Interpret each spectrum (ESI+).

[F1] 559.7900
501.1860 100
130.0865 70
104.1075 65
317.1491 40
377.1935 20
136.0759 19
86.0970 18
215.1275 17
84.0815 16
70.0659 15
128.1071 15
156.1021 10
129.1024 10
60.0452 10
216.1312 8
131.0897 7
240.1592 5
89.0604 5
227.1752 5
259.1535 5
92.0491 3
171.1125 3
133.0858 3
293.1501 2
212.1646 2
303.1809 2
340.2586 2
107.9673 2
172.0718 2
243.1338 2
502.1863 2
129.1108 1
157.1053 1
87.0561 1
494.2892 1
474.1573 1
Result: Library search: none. No formula scored well. Low-mass fragments fit 104.1075 C5H14NO+, 86.0970 C5H12N+, 84.0815 C5H10N+, 70.0659 C4H8N+, 60.0452 C2H6NO+. RT 9.9 min.

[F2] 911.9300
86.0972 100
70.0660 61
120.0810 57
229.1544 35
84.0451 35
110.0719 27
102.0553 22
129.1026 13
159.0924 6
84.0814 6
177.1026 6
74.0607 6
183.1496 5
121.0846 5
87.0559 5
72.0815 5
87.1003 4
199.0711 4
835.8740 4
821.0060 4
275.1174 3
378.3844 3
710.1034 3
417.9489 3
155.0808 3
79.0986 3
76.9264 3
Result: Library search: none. No formula scored well. Low-mass fragments fit 159.0924 C10H11N2+, 120.0810 C8H10N+, 110.0719 C5H8N3+, 102.0553 C4H8NO2+, 86.0972 C5H12N+, 84.0814 C5H10N+, 84.0451 C4H6NO+, 74.0607 C3H8NO+, 70.0660 C4H8N+. RT 9.9 min.

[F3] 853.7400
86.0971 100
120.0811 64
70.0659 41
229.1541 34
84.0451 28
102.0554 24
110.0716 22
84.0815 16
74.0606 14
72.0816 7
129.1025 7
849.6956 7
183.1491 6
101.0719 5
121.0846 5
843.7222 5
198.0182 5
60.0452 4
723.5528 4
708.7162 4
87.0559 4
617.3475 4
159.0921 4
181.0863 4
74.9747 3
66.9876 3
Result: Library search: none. No formula scored well. Low-mass fragments fit 120.0811 C8H10N+, 110.0716 C5H8N3+, 102.0554 C4H8NO2+, 101.0719 C4H9N2O+, 86.0971 C5H12N+, 84.0815 C5H10N+, 84.0451 C4H6NO+, 74.0606 C3H8NO+, 72.0816 C4H10N+, 70.0659 C4H8N+. RT 9.9 min.

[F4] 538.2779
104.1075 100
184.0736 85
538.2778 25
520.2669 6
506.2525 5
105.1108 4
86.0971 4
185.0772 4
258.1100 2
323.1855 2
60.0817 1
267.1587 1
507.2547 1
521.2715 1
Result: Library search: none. Formula candidates: C29H41NNaO7+ (score 0.70, explains 83%). The first would be C29H41NO7 as [M+Na]+. Assuming C29H41NNaO7+: fragment formulas: 520.2669 C29H39NNaO6+, 506.2525 C28H37NNaO6+, 184.0736 C10H11NNaO+, 104.1075 C5H14NO+, 86.0971 C5H12N+. RT 9.9 min.

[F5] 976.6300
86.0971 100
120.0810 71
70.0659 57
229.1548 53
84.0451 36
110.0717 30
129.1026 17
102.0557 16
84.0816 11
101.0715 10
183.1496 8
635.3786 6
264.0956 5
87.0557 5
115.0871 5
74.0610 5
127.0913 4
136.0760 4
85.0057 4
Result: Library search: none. No formula scored well. Low-mass fragments fit 120.0810 C8H10N+, 115.0871 C5H11N2O+, 110.0717 C5H8N3+, 102.0557 C4H8NO2+, 101.0715 C4H9N2O+, 87.0557 C3H7N2O+, 86.0971 C5H12N+, 84.0816 C5H10N+, 84.0451 C4H6NO+, 70.0659 C4H8N+. RT 9.9 min.

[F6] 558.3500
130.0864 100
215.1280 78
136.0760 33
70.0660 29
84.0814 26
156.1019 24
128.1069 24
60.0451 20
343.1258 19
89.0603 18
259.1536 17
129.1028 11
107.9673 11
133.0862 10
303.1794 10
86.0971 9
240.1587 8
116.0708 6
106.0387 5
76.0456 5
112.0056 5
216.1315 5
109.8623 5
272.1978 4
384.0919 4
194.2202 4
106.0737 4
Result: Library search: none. No formula scored well. Low-mass fragments fit 129.1028 C6H13N2O+, 116.0708 C5H10NO2+, 89.0603 C4H9O2+, 86.0971 C5H12N+, 84.0814 C5H10N+, 70.0660 C4H8N+, 60.0451 C2H6NO+. RT 9.9 min.

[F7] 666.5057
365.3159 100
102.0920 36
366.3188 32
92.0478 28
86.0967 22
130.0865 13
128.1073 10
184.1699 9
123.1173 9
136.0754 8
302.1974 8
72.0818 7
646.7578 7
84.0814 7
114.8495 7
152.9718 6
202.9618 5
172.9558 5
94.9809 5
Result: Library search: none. No formula scored well. Low-mass fragments fit 123.1173 C9H15+, 102.0920 C5H12NO+, 86.0967 C5H12N+, 84.0814 C5H10N+, 72.0818 C4H10N+. RT 9.9 min.

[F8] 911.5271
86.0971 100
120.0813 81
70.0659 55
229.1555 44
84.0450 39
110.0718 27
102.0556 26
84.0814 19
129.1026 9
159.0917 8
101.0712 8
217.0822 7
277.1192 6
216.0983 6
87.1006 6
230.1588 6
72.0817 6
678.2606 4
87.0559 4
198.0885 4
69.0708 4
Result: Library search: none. No formula scored well. Low-mass fragments fit 159.0917 C10H11N2+, 120.0813 C8H10N+, 110.0718 C5H8N3+, 102.0556 C4H8NO2+, 101.0712 C4H9N2O+, 86.0971 C5H12N+, 84.0814 C5H10N+, 84.0450 C4H6NO+, 72.0817 C4H10N+, 70.0659 C4H8N+. RT 9.9 min.

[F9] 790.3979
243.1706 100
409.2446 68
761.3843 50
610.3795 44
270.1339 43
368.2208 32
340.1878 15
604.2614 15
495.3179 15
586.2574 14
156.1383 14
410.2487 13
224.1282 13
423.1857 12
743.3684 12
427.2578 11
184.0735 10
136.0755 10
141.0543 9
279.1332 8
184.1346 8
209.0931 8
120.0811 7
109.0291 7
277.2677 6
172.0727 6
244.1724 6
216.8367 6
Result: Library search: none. No formula scored well. Low-mass fragments fit 120.0811 C8H10N+, 109.0291 C6H5O2+. RT 10.0 min.

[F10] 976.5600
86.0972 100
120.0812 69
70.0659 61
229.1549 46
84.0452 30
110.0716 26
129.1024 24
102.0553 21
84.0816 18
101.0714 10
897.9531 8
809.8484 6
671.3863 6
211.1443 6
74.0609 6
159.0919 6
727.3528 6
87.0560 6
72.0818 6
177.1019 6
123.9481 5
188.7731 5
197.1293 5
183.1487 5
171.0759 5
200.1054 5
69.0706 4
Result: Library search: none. No formula scored well. Low-mass fragments fit 159.0919 C10H11N2+, 120.0812 C8H10N+, 110.0716 C5H8N3+, 102.0553 C4H8NO2+, 101.0714 C4H9N2O+, 87.0560 C3H7N2O+, 86.0972 C5H12N+, 84.0816 C5H10N+, 84.0452 C4H6NO+, 74.0609 C3H8NO+, 72.0818 C4H10N+, 70.0659 C4H8N+. RT 10.0 min.

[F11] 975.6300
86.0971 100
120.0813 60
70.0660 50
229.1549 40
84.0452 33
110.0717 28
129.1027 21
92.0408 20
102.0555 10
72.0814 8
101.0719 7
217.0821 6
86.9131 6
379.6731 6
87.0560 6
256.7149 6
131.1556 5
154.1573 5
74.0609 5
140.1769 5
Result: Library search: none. No formula scored well. Low-mass fragments fit 131.1556 C7H19N2+, 120.0813 C8H10N+, 110.0717 C5H8N3+, 102.0555 C4H8NO2+, 101.0719 C4H9N2O+, 87.0560 C3H7N2O+, 86.0971 C5H12N+, 84.0452 C4H6NO+, 74.0609 C3H8NO+, 72.0814 C4H10N+, 70.0660 C4H8N+. RT 10.0 min.

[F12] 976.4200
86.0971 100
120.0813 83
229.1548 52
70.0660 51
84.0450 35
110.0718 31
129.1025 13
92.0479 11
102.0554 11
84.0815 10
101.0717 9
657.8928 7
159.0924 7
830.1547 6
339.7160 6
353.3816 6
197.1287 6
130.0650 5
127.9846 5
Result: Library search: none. No formula scored well. Low-mass fragments fit 159.0924 C10H11N2+, 130.0650 C9H8N+, 120.0813 C8H10N+, 110.0718 C5H8N3+, 102.0554 C4H8NO2+, 101.0717 C4H9N2O+, 86.0971 C5H12N+, 84.0815 C5H10N+, 84.0450 C4H6NO+, 70.0660 C4H8N+. RT 10.0 min.

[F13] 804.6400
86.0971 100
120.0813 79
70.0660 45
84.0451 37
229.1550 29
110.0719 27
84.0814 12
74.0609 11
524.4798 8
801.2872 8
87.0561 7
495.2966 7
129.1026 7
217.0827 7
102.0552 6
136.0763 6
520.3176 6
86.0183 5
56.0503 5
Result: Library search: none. No formula scored well. Low-mass fragments fit 136.0763 C8H10NO+, 120.0813 C8H10N+, 102.0552 C4H8NO2+, 87.0561 C3H7N2O+, 86.0971 C5H12N+, 84.0814 C5H10N+, 84.0451 C4H6NO+, 74.0609 C3H8NO+, 70.0660 C4H8N+. RT 10.0 min.

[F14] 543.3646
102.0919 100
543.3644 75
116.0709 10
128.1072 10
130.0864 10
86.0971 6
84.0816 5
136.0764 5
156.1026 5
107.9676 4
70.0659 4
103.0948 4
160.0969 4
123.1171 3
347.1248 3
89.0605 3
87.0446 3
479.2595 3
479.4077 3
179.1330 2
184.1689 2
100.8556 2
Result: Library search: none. Formula candidates: C28H51N2O8+ (score 0.32, explains 76%). Low-mass fragments fit 116.0709 C5H10NO2+, 102.0919 C5H12NO+, 86.0971 C5H12N+, 84.0816 C5H10N+. RT 10.0 min.

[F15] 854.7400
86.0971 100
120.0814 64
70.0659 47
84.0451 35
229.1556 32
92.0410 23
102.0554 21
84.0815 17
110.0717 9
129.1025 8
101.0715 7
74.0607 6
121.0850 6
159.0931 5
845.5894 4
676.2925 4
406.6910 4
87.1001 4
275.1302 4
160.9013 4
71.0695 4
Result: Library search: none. No formula scored well. Low-mass fragments fit 120.0814 C8H10N+, 110.0717 C5H8N3+, 102.0554 C4H8NO2+, 101.0715 C4H9N2O+, 86.0971 C5H12N+, 84.0815 C5H10N+, 84.0451 C4H6NO+, 74.0607 C3H8NO+, 70.0659 C4H8N+. RT 10.0 min.

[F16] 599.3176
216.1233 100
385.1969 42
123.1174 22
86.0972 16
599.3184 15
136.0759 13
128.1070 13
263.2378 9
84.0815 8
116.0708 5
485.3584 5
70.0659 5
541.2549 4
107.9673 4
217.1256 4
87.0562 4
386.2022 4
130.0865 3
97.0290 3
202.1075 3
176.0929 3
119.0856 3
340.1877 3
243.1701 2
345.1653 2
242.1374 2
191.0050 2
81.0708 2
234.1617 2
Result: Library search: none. Formula candidates: C29H47N2O11+ (score 0.14, explains 90%). Low-mass fragments fit 123.1174 C9H15+, 116.0708 C5H10NO2+, 86.0972 C5H12N+, 84.0815 C5H10N+. RT 10.1 min.

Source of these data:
Organism or sample type: Nostoc punctiforme
Acquired on: Q Exactive
Preparation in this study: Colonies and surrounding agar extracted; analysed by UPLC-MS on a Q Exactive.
Genotype: wild type
Extract: colony and surrounding agar
Strain: ATCC 29133 (PCC 73102)
Title: Nostoc punctiforme ATCC 29133
